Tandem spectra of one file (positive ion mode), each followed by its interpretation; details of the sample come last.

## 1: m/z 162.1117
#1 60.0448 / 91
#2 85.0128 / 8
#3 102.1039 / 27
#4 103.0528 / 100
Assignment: Best ion formula, uncertain: C7H16NO3+. This scan alone may not settle the call. Observed at 1.9 min.
Fragment ions: 60.0448 = C2H6NO+

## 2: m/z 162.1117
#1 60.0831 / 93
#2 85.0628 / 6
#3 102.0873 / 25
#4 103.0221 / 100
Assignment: Best ion formula, uncertain: C7H16NO3+. This scan alone may not settle the call. Much of the strong signal is not assigned to this ion. Observed at 1.9 min.

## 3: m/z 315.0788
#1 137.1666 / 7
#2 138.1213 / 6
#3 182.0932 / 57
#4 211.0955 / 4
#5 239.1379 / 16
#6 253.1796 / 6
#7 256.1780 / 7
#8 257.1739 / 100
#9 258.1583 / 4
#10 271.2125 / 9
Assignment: Best ion formula, uncertain: C10H16N2NaO8+. This scan alone may not settle the call. Much of the strong signal is not assigned to this ion. Observed at 1.9 min.

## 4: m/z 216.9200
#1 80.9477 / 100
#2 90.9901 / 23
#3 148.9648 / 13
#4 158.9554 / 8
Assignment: Likely inorganic or metal-containing ion. Observed at 1.8 min.

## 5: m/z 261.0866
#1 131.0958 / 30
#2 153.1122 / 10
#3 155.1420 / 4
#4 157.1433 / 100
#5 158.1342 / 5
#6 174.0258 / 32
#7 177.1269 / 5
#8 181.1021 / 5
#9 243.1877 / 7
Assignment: The ion is C8H18N2NaO4S+. This scan alone may not settle the call. Much of the strong signal is not assigned to this ion. Observed at 1.8 min.

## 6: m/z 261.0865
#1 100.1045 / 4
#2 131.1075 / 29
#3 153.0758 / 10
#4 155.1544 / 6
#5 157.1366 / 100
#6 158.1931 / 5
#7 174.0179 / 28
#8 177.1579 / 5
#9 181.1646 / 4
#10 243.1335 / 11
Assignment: The ion is C8H18N2NaO4S+. This scan alone may not settle the call. Much of the strong signal is not assigned to this ion. Observed at 1.9 min.

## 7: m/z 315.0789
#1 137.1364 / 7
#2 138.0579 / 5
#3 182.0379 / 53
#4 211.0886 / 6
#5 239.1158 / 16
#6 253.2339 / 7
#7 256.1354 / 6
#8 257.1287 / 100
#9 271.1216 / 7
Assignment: Best ion formula, uncertain: C10H16N2NaO8+. Much of the strong signal is not assigned to this ion. Observed at 2.0 min.

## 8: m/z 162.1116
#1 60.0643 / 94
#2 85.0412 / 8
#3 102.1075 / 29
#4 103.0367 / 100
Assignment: Best ion formula, uncertain: C7H16NO3+. This scan alone may not settle the call. Much of the strong signal is not assigned to this ion. Observed at 1.9 min.

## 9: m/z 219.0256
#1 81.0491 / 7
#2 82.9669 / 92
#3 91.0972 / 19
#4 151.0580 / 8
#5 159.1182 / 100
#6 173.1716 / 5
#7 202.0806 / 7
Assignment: Likely inorganic or metal-containing ion. This scan alone may not settle the call. Observed at 1.9 min.

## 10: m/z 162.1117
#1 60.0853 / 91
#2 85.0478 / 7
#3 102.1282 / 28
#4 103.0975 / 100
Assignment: The ion is C7H16NO3+. This scan alone may not settle the call. Much of the strong signal is not assigned to this ion. Observed at 1.9 min.

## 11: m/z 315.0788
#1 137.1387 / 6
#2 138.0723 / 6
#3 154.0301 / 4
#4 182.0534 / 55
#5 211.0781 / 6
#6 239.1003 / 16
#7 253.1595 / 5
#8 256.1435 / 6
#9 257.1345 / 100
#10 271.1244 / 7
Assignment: The ion is C10H16N2NaO8+. This scan alone may not settle the call. Much of the strong signal is not assigned to this ion. Observed at 1.9 min.

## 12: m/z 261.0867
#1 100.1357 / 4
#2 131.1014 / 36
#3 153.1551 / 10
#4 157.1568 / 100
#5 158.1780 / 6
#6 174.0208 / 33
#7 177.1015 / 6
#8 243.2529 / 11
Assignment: The ion is C8H18N2NaO4S+. This scan alone may not settle the call. Much of the strong signal is not assigned to this ion. Observed at 1.9 min.

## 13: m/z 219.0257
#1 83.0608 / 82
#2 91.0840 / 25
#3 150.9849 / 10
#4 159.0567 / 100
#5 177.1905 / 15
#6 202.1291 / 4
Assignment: Likely inorganic or metal-containing ion. This scan alone may not settle the call. Observed at 1.8 min.

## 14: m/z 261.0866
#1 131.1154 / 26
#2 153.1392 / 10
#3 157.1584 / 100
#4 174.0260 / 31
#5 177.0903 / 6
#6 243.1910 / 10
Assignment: The ion is C8H18N2NaO4S+. This scan alone may not settle the call. Much of the strong signal is not assigned to this ion. Observed at 1.8 min.

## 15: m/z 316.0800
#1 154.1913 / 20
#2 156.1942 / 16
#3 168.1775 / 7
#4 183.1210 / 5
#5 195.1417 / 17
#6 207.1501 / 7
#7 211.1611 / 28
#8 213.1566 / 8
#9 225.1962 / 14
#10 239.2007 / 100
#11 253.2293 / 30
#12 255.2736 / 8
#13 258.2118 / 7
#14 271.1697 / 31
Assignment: Best ion formula, uncertain: C10H16N2NaO8+. What was isolated is the M+1 isotope of that ion. Observed at 2.0 min.

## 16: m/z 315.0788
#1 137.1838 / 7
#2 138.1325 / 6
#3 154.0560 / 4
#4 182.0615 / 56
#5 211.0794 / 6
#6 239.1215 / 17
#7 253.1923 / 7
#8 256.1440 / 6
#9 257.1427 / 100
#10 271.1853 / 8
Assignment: Best ion formula, uncertain: C10H16N2NaO8+. This scan alone may not settle the call. Much of the strong signal is not assigned to this ion. Observed at 2.0 min.

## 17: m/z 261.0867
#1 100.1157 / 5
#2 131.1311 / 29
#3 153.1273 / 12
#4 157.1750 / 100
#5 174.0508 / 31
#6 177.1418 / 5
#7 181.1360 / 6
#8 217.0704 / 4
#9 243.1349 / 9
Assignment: The ion is C8H18N2NaO4S+. This scan alone may not settle the call. Much of the strong signal is not assigned to this ion. Observed at 1.9 min.

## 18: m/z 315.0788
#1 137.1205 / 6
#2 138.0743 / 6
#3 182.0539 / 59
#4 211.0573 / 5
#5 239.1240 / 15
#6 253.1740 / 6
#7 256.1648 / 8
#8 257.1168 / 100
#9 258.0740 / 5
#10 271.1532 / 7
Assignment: Best ion formula, uncertain: C10H16N2NaO8+. This scan alone may not settle the call. Much of the strong signal is not assigned to this ion. Observed at 1.9 min.

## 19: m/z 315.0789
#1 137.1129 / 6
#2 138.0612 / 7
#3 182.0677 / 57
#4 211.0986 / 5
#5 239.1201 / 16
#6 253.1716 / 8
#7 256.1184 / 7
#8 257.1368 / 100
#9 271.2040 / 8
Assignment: Best ion formula, uncertain: C10H16N2NaO8+. This scan alone may not settle the call. Much of the strong signal is not assigned to this ion. Observed at 1.9 min.

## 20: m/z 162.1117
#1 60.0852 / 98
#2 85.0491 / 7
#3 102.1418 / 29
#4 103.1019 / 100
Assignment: Best ion formula, uncertain: C7H16NO3+. This scan alone may not settle the call. Much of the strong signal is not assigned to this ion. Observed at 1.9 min.

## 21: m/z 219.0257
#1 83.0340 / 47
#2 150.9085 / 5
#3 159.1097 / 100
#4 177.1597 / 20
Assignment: Likely inorganic or metal-containing ion. This scan alone may not settle the call. Observed at 1.9 min.

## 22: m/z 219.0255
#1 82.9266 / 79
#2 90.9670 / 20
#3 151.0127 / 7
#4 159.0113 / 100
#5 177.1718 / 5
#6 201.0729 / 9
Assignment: Likely inorganic or metal-containing ion. This scan alone may not settle the call. Observed at 1.8 min.

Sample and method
Organism: Homo sapiens
Mass spectrometer: LTQ Orbitrap Velos (Thermo Scientific)
Preparation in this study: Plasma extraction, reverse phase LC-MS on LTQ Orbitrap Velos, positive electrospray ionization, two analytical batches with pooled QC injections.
Run details: material: maternal plasma
Title: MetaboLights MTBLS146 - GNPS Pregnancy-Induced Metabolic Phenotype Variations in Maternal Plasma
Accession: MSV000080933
